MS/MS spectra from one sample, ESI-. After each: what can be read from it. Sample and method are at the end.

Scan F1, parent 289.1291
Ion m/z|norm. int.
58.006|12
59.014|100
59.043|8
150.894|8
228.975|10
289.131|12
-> The ion is C13H21O7-. This scan alone may not settle the call. Estimated probability 0.95. The spectrum may be mixed. RT = 12.1 min Energy setting: 30.
Peaks: 59.014 = C2H3O2-; 289.131 = precursor

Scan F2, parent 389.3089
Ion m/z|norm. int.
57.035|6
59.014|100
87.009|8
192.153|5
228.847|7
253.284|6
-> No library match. Ranked ion formulas (unconfirmed): C22H45O3S-, score 0.31. The spectrum may be mixed. RT = 12.1 min Energy setting: 30.

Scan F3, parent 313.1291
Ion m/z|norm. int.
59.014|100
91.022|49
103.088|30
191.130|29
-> Tentative composition C15H21O7-. This scan alone may not settle the call. The spectrum may be mixed. RT = 12.1 min Energy setting: 30.

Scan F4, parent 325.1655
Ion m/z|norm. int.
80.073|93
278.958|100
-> Tentative composition C17H25O6-. Another ion of the same compound would help confirm this. The spectrum may be mixed. RT = 12.1 min Energy setting: 30.

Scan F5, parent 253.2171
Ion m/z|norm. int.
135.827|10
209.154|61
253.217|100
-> Likely formula C16H30O2 ([M-H]-, ion C16H29O2-). This scan alone may not settle the call. Estimated probability 0.75. The spectrum may be mixed. RT = 12.1 min Energy setting: 30.
Peaks: 209.154 = C13H21O2-; 253.217 = precursor

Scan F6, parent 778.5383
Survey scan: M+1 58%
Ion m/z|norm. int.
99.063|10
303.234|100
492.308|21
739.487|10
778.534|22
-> Likely formula C44H78NO8P ([M-H]-, ion C44H77NO8P-). Likely class: Glycerophospholipids. Estimated probability 0.79. RT = 12.1 min Energy setting: 30.
Peaks: 303.234 = C20H31O2-; 778.534 = precursor
Possible structures for C44H78NO8P [M-H]- (probability): CCC=CCC=CCC=CCC=CCCCCCCC(=O)OC(COC=CCCCCCCCCC(C)C)COP(=O)(O)OCCNC(=O)CCCCC, p=26%; CCCCCC=CCC=CCC=CCC=CCCCC(=O)OC(COC=CCCCCCCCCC(C)C)COP(=O)(O)OCCNC(=O)CCCCC, p=9%; CCCCCC=CCC=CCC=CCC=CCCCC(=O)OCC(O)COP(=O)(O)OCCNC(=O)CCCCCCCC=CCCCCCCCCC, p=5%; PE-NMe(18:1(9Z)/20:4(5Z,8Z,11Z,14Z)), CCCCCC=CCC=CCC=CCC=CCCCC(=O)OC(COC(=O)CCCCCCCC=CCCCCCCCC)COP(=O)(O)OCCNC, p=4%; PE-NMe(18:1(11Z)/20:4(8Z,11Z,14Z,17Z)), CCC=CCC=CCC=CCC=CCCCCCCC(=O)OC(COC(=O)CCCCCCCCCC=CCCCCCC)COP(=O)(O)OCCNC, p=4%; not listed, p=52%

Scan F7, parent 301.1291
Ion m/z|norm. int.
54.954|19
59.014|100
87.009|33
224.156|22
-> Tentative composition C14H21O7-. Estimated probability 0.87. The spectrum may be mixed. RT = 12.1 min Energy setting: 30.
Peaks: 59.014 = C2H3O2-; 87.009 = C3H3O3-

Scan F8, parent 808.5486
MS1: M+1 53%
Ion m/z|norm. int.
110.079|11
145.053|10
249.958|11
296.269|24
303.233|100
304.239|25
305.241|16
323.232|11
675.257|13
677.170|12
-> Likely formula C45H80NO9P ([M-H]-, ion C45H79NO9P-). Likely class: Glycerophospholipids. This scan alone may not settle the call. Estimated probability 0.74. RT = 12.1 min Energy setting: 30.
Peaks: 303.233 = C20H31O2-

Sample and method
Sample origin: Caenorhabditis elegans
Mass spectrometer: Thermo Orbitrap ID-X Tribrid
Preparation in this study: ~5,000 day 1 adult worms, Folch extraction with LipidSplash standards; reversed phase C18 UHPLC (Accucore), Orbitrap ID-X, positive and negative ESI, data-dependent MS2.
Material: whole worms (day 1 adults)
Genotype: wild type
Time: day 1 adult
Medium: NGM plates with OP50, 51 mM NaCl
Method: negative mode lipidomics, C18
Title: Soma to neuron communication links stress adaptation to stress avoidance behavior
